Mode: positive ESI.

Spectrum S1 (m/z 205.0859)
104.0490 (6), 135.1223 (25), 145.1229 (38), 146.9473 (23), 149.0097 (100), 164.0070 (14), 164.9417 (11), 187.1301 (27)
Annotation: Likely inorganic or metal-containing ion. A better scan would help confirm this. Estimated probability 0.78. Eluted at 0.2 min.

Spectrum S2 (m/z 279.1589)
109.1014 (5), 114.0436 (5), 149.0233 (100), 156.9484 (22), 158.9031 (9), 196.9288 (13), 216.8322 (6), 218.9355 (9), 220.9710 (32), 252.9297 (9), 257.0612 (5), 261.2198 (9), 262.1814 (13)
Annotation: Ion C16H23O4+, likely [M+H]+ of C16H22O4; structure open. Likely class: Benzene and substituted derivatives. A better scan would help confirm this. Estimated probability 0.86. Eluted at 0.2 min.
Peaks:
149.0233: C8H5O3+
109.1014: C8H13+
Possible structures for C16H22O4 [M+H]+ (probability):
Dibutyl phthalate, CCCCOC(=O)c1ccccc1C(=O)OCCCC 0.30
Diisobutyl phthalate, CC(C)COC(=O)c1ccccc1C(=O)OCC(C)C 0.07
MEHP, CCCCC(CC)COC(=O)c1ccccc1C(=O)O 0.04
Octyl hydrogen phthalate, CCCCCCCCOC(=O)c1ccccc1C(=O)O 0.04
not listed 0.55

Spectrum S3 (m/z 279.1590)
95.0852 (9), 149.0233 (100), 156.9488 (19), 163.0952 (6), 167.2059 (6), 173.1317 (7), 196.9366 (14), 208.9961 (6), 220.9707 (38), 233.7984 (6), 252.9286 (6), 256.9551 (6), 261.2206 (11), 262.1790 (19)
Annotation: The ion is C16H23O4+. A better scan would help confirm this. Eluted at 0.4 min.

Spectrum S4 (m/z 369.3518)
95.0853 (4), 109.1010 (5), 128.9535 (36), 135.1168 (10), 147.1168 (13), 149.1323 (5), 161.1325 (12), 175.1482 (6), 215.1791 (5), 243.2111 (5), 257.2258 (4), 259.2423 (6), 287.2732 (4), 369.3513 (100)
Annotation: [M+H-H2O]+ of C27H46O; best candidate, uncertain: Cholesterol, CC(C)CCCC(C)C1CCC2C3CC=C4CC(O)CCC4(C)C3CCC12C. Estimated probability 0.59. Eluted at 0.5 min.
Peaks:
369.3513: precursor
287.2732: C21H35+ (C6H10 lost)
259.2423: C19H31+
257.2258: C19H29+
243.2111: C18H27+
215.1791: C16H23+
175.1482: C13H19+
161.1325: C12H17+
149.1323: C11H17+
147.1168: C11H15+
135.1168: C10H15+
109.1010: C8H13+
95.0853: C7H11+
Possible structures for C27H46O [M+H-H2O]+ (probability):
Cholesterol, CC(C)CCCC(C)C1CCC2C3CC=C4CC(O)CCC4(C)C3CCC12C 0.59
not listed 0.41

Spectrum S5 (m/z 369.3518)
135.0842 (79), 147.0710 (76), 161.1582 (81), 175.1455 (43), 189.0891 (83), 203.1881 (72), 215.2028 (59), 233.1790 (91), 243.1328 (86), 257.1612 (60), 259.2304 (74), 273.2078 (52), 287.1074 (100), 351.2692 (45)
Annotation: The ion is C27H45+. A better scan would help confirm this. Some main peaks are unassigned, so the spectrum may be mixed. Eluted at 0.5 min.

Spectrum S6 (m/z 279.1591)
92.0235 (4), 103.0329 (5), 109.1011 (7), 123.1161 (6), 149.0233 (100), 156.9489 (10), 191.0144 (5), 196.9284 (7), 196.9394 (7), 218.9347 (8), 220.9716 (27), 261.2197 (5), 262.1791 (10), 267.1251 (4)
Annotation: Ion C16H23O4+, likely [M+H]+ of C16H22O4; structure open. Estimated probability 0.93. Eluted at 0.7 min.
Peaks:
149.0233: C8H5O3+
123.1161: C9H15+
109.1011: C8H13+
Possible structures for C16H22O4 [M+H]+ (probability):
Dibutyl phthalate, CCCCOC(=O)c1ccccc1C(=O)OCCCC 0.30
Diisobutyl phthalate, CC(C)COC(=O)c1ccccc1C(=O)OCC(C)C 0.11
MEHP, CCCCC(CC)COC(=O)c1ccccc1C(=O)O 0.08
Octyl hydrogen phthalate, CCCCCCCCOC(=O)c1ccccc1C(=O)O 0.05
not listed 0.46

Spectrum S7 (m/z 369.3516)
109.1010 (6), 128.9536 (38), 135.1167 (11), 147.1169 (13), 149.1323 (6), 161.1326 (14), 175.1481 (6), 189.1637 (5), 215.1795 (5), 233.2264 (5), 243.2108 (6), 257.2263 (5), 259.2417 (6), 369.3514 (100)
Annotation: [M+H-H2O]+ of C27H46O; best candidate, uncertain: Cholesterol, CC(C)CCCC(C)C1CCC2C3CC=C4CC(O)CCC4(C)C3CCC12C. Likely class: Steroids and steroid derivatives. Estimated probability 0.59. Eluted at 0.7 min.
Peaks:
369.3514: precursor
259.2417: C19H31+
257.2263: C19H29+
243.2108: C18H27+
233.2264: C17H29+
215.1795: C16H23+
189.1637: C14H21+
175.1481: C13H19+
161.1326: C12H17+
149.1323: C11H17+
147.1169: C11H15+
135.1167: C10H15+
109.1010: C8H13+
Possible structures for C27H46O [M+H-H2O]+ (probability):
Cholesterol, CC(C)CCCC(C)C1CCC2C3CC=C4CC(O)CCC4(C)C3CCC12C 0.59
not listed 0.41

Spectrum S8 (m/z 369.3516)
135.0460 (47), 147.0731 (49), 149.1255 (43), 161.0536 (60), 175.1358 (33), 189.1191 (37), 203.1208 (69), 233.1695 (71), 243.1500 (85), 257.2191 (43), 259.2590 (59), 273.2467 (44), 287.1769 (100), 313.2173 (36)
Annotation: The ion is C27H45+. A better scan would help confirm this. Some main peaks are unassigned, so the spectrum may be mixed. Eluted at 0.7 min.

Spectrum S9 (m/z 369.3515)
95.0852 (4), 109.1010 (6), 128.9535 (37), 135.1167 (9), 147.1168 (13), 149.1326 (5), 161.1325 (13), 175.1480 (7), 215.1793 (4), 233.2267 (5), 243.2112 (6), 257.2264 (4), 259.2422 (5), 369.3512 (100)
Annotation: [M+H-H2O]+ of C27H46O; best candidate, uncertain: Cholesterol, CC(C)CCCC(C)C1CCC2C3CC=C4CC(O)CCC4(C)C3CCC12C. Likely class: Steroids and steroid derivatives. Estimated probability 0.59. Eluted at 1.0 min.
Peaks:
369.3512: precursor
259.2422: C19H31+
257.2264: C19H29+
243.2112: C18H27+
233.2267: C17H29+
215.1793: C16H23+
175.1480: C13H19+
161.1325: C12H17+
149.1326: C11H17+
147.1168: C11H15+
135.1167: C10H15+
109.1010: C8H13+
95.0852: C7H11+
Possible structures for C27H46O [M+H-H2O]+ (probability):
Cholesterol, CC(C)CCCC(C)C1CCC2C3CC=C4CC(O)CCC4(C)C3CCC12C 0.59
not listed 0.41

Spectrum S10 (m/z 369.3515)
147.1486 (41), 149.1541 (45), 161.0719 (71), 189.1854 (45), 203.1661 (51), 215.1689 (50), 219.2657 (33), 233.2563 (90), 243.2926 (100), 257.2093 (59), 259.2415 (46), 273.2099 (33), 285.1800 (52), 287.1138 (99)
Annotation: The ion is C27H45+. A better scan would help confirm this. Some main peaks are unassigned, so the spectrum may be mixed. Eluted at 1.0 min.

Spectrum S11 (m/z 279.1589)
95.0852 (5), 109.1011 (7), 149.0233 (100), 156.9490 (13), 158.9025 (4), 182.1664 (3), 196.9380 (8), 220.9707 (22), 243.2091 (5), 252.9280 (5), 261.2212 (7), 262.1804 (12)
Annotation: Ion C16H23O4+, likely [M+H]+ of C16H22O4; structure open. Likely class: Benzene and substituted derivatives. Estimated probability 0.93. Eluted at 1.1 min.
Peaks:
149.0233: C8H5O3+
109.1011: C8H13+
95.0852: C7H11+
Possible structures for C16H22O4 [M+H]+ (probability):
Dibutyl phthalate, CCCCOC(=O)c1ccccc1C(=O)OCCCC 0.30
Diisobutyl phthalate, CC(C)COC(=O)c1ccccc1C(=O)OCC(C)C 0.11
MEHP, CCCCC(CC)COC(=O)c1ccccc1C(=O)O 0.08
Octyl hydrogen phthalate, CCCCCCCCOC(=O)c1ccccc1C(=O)O 0.05
not listed 0.46

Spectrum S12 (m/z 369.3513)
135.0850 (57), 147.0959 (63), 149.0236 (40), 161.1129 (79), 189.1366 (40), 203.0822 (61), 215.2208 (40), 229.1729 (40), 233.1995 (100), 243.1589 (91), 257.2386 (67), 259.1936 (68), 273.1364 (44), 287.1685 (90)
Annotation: The ion is C27H45+. A better scan would help confirm this. Some main peaks are unassigned, so the spectrum may be mixed. Eluted at 1.2 min.

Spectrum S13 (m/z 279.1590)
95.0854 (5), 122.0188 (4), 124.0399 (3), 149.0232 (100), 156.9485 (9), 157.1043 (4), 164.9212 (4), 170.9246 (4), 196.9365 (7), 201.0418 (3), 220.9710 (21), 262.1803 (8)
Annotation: Ion C16H23O4+, likely [M+H]+ of C16H22O4; structure open. Likely class: Benzene and substituted derivatives. Estimated probability 0.94. Eluted at 1.3 min.
Peaks:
149.0232: C8H5O3+
95.0854: C7H11+
Possible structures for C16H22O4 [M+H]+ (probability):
Dibutyl phthalate, CCCCOC(=O)c1ccccc1C(=O)OCCCC 0.30
Diisobutyl phthalate, CC(C)COC(=O)c1ccccc1C(=O)OCC(C)C 0.11
MEHP, CCCCC(CC)COC(=O)c1ccccc1C(=O)O 0.08
Octyl hydrogen phthalate, CCCCCCCCOC(=O)c1ccccc1C(=O)O 0.05
not listed 0.46

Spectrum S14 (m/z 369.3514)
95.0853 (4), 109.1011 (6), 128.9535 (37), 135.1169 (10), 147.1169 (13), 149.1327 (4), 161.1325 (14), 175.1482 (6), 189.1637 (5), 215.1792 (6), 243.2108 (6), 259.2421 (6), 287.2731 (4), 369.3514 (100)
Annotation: [M+H-H2O]+ of C27H46O; best candidate, uncertain: Cholesterol, CC(C)CCCC(C)C1CCC2C3CC=C4CC(O)CCC4(C)C3CCC12C. Likely class: Steroids and steroid derivatives. Estimated probability 0.59. Eluted at 1.4 min.
Peaks:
369.3514: precursor
287.2731: C21H35+ (C6H10 lost)
259.2421: C19H31+
243.2108: C18H27+
215.1792: C16H23+
189.1637: C14H21+
175.1482: C13H19+
161.1325: C12H17+
149.1327: C11H17+
147.1169: C11H15+
135.1169: C10H15+
109.1011: C8H13+
95.0853: C7H11+
Possible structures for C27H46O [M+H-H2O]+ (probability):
Cholesterol, CC(C)CCCC(C)C1CCC2C3CC=C4CC(O)CCC4(C)C3CCC12C 0.59
not listed 0.41

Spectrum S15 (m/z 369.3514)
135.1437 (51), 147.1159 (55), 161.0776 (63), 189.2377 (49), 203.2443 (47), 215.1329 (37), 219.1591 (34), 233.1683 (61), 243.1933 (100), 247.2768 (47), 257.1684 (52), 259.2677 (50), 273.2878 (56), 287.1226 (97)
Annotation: The ion is C27H45+. A better scan would help confirm this. Some main peaks are unassigned, so the spectrum may be mixed. Eluted at 1.4 min.

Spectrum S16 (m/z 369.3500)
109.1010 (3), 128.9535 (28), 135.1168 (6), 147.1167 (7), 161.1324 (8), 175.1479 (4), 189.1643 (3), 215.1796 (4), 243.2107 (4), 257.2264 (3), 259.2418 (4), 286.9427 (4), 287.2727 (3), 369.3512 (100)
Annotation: [M+H-H2O]+ of C27H46O; best candidate, uncertain: Cholesterol, CC(C)CCCC(C)C1CCC2C3CC=C4CC(O)CCC4(C)C3CCC12C. Likely class: Steroids and steroid derivatives. Estimated probability 0.59. Eluted at 1.6 min.
Peaks:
369.3512: precursor
287.2727: C21H35+ (C6H10 lost)
259.2418: C19H31+
257.2264: C19H29+
243.2107: C18H27+
215.1796: C16H23+
189.1643: C14H21+
175.1479: C13H19+
161.1324: C12H17+
147.1167: C11H15+
135.1168: C10H15+
109.1010: C8H13+
Possible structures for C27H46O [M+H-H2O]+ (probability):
Cholesterol, CC(C)CCCC(C)C1CCC2C3CC=C4CC(O)CCC4(C)C3CCC12C 0.59
not listed 0.41

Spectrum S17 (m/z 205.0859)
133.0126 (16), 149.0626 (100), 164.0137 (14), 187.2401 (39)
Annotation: Likely inorganic or metal-containing ion. A better scan would help confirm this. Estimated probability 0.78. Eluted at 1.6 min.

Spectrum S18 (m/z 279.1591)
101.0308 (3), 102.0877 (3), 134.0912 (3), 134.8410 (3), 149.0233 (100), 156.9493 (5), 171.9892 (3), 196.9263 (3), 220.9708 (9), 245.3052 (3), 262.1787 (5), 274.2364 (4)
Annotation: Ion C16H23O4+, likely [M+H]+ of C16H22O4; structure open. Likely class: Benzene and substituted derivatives. Estimated probability 0.96. Eluted at 1.7 min.
Peaks:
149.0233: C8H5O3+
Possible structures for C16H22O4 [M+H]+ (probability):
Dibutyl phthalate, CCCCOC(=O)c1ccccc1C(=O)OCCCC 0.30
Diisobutyl phthalate, CC(C)COC(=O)c1ccccc1C(=O)OCC(C)C 0.11
MEHP, CCCCC(CC)COC(=O)c1ccccc1C(=O)O 0.08
Octyl hydrogen phthalate, CCCCCCCCOC(=O)c1ccccc1C(=O)O 0.05
not listed 0.46

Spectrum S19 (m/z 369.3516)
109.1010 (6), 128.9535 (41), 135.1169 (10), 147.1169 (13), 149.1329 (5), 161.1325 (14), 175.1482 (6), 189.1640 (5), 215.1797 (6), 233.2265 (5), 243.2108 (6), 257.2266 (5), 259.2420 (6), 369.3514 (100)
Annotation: [M+H-H2O]+ of C27H46O; best candidate, uncertain: Cholesterol, CC(C)CCCC(C)C1CCC2C3CC=C4CC(O)CCC4(C)C3CCC12C. Likely class: Steroids and steroid derivatives. Estimated probability 0.59. Eluted at 1.8 min.
Peaks:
369.3514: precursor
259.2420: C19H31+
257.2266: C19H29+
243.2108: C18H27+
233.2265: C17H29+
215.1797: C16H23+
189.1640: C14H21+
175.1482: C13H19+
161.1325: C12H17+
149.1329: C11H17+
147.1169: C11H15+
135.1169: C10H15+
109.1010: C8H13+
Possible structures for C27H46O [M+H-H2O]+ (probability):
Cholesterol, CC(C)CCCC(C)C1CCC2C3CC=C4CC(O)CCC4(C)C3CCC12C 0.59
not listed 0.41

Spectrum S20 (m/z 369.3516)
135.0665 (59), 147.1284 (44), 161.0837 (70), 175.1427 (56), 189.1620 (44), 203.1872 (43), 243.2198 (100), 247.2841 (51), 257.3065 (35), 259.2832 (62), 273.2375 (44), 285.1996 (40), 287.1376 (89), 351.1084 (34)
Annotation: The ion is C27H45+. A better scan would help confirm this. Some main peaks are unassigned, so the spectrum may be mixed. Eluted at 1.8 min.

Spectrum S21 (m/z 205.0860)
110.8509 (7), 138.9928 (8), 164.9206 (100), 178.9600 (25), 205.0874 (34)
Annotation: Likely inorganic or metal-containing ion. A better scan would help confirm this. Estimated probability 0.78. Eluted at 1.8 min.

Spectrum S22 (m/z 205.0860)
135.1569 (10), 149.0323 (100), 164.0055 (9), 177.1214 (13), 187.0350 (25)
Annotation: Best ion formula, uncertain: C12H13O3+. A better scan would help confirm this. Some main peaks are unassigned, so the spectrum may be mixed. Eluted at 1.9 min.

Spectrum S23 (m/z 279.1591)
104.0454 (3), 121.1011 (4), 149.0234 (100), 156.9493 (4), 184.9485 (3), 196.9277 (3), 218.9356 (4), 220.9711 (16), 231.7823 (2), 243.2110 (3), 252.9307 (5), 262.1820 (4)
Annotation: Ion C16H23O4+, likely [M+H]+ of C16H22O4; structure open. Likely class: Benzene and substituted derivatives. Estimated probability 0.95. Eluted at 1.9 min.
Peaks:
149.0234: C8H5O3+
Possible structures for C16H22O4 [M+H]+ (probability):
Dibutyl phthalate, CCCCOC(=O)c1ccccc1C(=O)OCCCC 0.30
Diisobutyl phthalate, CC(C)COC(=O)c1ccccc1C(=O)OCC(C)C 0.11
MEHP, CCCCC(CC)COC(=O)c1ccccc1C(=O)O 0.08
Octyl hydrogen phthalate, CCCCCCCCOC(=O)c1ccccc1C(=O)O 0.05
not listed 0.46

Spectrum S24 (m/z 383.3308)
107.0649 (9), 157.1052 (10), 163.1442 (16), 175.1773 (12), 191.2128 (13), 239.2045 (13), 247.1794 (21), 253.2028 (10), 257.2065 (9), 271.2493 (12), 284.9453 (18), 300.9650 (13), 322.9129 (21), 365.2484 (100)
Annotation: Best ion formula, uncertain: C27H43O+. A better scan would help confirm this. Eluted at 2.0 min.

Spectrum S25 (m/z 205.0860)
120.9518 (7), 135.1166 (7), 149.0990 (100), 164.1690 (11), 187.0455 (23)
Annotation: Best ion formula, uncertain: C12H13O3+. A better scan would help confirm this. Some main peaks are unassigned, so the spectrum may be mixed. Eluted at 2.1 min.

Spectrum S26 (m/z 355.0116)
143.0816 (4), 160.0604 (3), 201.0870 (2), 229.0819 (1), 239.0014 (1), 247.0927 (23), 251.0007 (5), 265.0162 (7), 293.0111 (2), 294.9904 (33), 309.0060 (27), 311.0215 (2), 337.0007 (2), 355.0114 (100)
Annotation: Precursor loses CH2O2 to 309.0060, C2H4O2 to 294.9904. Small ions: 143.0816 C6H11N2O2+. Formula: undetermined. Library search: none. Eluted at 2.1 min.

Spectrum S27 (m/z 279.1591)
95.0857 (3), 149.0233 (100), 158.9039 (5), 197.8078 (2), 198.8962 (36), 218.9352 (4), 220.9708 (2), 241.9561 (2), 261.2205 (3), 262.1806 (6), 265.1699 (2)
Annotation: Best ion formula, uncertain: C16H23O4+. Likely class: Benzene and substituted derivatives. Estimated probability 0.62. Eluted at 2.2 min.
Peaks:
149.0233: C8H5O3+
Possible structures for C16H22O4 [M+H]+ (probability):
Dibutyl phthalate, CCCCOC(=O)c1ccccc1C(=O)OCCCC 0.29
not listed 0.71

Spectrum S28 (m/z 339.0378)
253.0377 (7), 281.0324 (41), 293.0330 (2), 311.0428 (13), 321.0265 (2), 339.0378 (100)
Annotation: Likely metal adduct ion. Estimated probability 0.63. Eluted at 2.2 min.

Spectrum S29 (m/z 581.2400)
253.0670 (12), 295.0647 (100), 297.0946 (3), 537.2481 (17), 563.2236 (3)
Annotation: Best ion formula, uncertain: C33H33N4O6+. A better scan would help confirm this. Eluted at 2.4 min.

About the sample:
Source: Homo sapiens
MS platform: LTQ Velos ETD
Study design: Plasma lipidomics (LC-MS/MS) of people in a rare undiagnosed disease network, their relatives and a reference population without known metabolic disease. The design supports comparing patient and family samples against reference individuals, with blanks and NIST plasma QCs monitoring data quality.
Material: blood plasma
Clinical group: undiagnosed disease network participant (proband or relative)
Method: LC-MS/MS lipidomics positive mode
Title: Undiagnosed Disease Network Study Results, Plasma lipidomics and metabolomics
